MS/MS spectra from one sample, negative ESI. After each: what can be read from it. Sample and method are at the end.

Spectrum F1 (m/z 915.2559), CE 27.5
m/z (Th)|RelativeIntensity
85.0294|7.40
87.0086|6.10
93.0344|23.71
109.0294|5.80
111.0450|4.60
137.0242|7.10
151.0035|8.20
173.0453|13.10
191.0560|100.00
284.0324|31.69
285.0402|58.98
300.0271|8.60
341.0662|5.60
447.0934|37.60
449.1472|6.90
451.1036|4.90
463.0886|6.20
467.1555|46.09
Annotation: Ion formula probably C43H47O22-. (p = 0.63).
Peaks: 85.0294 = C4H5O2- | 87.0086 = C3H3O3- | 93.0344 = C6H5O- | 109.0294 = C6H5O2- | 111.0450 = C6H7O2- | 137.0242 = C7H5O3- | 173.0453 = C7H9O5- | 191.0560 = C7H11O6- | 284.0324 = C15H8O6-• | 285.0402 = C15H9O6- | 341.0662 = C18H13O7- | 447.0934 = C21H19O11- | 451.1036 = C24H19O9- | 463.0886 = C21H19O12- | 467.1555 = C22H27O11-

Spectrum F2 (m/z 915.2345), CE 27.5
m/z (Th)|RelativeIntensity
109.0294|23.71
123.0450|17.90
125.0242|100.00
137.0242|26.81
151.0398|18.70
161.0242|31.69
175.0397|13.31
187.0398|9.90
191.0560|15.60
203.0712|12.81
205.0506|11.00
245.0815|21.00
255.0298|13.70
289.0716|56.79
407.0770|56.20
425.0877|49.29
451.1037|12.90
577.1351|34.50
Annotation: Ion C46H43O20-, likely [M-H]- of C46H44O20; structure open. (p = 0.76).
Peaks: 109.0294 = C6H5O2- | 123.0450 = C7H7O2- | 125.0242 = C6H5O3- | 137.0242 = C7H5O3- | 151.0398 = C8H7O3- | 161.0242 = C9H5O3- | 175.0397 = C10H7O3- | 187.0398 = C11H7O3- | 191.0560 = C7H11O6- | 203.0712 = C12H11O3- | 205.0506 = C11H9O4- | 245.0815 = C14H13O4- | 289.0716 = C15H13O6- | 407.0770 = C22H15O8- | 425.0877 = C22H17O9- | 451.1037 = C24H19O9- | 577.1351 = C30H25O12-

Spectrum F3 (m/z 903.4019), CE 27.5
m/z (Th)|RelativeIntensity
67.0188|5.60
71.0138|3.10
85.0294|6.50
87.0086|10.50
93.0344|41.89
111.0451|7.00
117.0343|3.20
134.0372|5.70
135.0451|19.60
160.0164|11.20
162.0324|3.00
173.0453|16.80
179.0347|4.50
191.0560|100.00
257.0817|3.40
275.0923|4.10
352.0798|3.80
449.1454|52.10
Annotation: By mass alone: 111.0451 C6H7O2-, 93.0344 C6H5O-, 87.0086 C3H3O3-, 85.0294 C4H5O2-, 67.0188 C4H3O-. Possible markers: 93.0344 (phenolate).

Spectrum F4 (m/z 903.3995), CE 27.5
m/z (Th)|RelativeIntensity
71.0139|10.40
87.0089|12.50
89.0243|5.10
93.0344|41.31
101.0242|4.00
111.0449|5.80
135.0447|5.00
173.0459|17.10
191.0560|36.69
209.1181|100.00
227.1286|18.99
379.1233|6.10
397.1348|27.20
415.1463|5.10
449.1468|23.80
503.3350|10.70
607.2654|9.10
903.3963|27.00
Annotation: By mass alone: 111.0449 C6H7O2-, 93.0344 C6H5O-, 89.0243 C3H5O3-, 87.0089 C3H3O3-, 71.0139 C3H3O2-. Possible markers: 93.0344 (phenolate).

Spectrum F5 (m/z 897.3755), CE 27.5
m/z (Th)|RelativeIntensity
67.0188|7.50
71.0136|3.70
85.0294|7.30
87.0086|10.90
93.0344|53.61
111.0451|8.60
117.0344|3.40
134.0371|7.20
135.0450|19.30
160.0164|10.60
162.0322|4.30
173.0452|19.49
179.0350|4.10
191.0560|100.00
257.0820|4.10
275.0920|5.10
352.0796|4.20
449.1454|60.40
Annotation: By mass alone: 111.0451 C6H7O2-, 93.0344 C6H5O-, 87.0086 C3H3O3-, 85.0294 C4H5O2-, 67.0188 C4H3O-. Possible markers: 93.0344 (phenolate).

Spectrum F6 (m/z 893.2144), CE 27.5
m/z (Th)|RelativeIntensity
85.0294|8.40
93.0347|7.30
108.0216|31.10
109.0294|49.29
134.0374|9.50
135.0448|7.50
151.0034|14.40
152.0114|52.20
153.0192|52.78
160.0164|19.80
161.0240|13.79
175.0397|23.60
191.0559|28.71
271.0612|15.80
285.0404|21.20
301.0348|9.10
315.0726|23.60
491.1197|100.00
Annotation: By mass alone: 109.0294 C6H5O2-, 93.0347 C6H5O-, 85.0294 C4H5O2-.

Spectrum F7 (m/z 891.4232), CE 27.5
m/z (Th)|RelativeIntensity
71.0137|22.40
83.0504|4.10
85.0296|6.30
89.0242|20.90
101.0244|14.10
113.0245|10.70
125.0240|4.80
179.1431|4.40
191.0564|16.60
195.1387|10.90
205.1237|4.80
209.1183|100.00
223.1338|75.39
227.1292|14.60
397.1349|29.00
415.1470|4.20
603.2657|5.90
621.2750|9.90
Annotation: By mass alone: 113.0245 C5H5O3-, 101.0244 C4H5O3-, 89.0242 C3H5O3-, 85.0296 C4H5O2-, 71.0137 C3H3O2-. Possible markers: 89.0242 (lactate).

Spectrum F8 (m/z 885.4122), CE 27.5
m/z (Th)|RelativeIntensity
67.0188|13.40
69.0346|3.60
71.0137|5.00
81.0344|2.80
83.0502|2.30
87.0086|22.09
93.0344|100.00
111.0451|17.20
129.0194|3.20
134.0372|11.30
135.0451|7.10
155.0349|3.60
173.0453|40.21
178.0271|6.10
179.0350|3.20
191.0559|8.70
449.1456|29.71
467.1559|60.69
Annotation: By mass alone: 111.0451 C6H7O2-, 93.0344 C6H5O-, 87.0086 C3H3O3-, 67.0188 C4H3O-. Possible markers: 93.0344 (phenolate).

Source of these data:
Study organism: Nerium oleander
Mass spectrometer: Q Exactive
Dataset: Reference metabolome of Nerium oleander, several tissues, redundant spectra removed
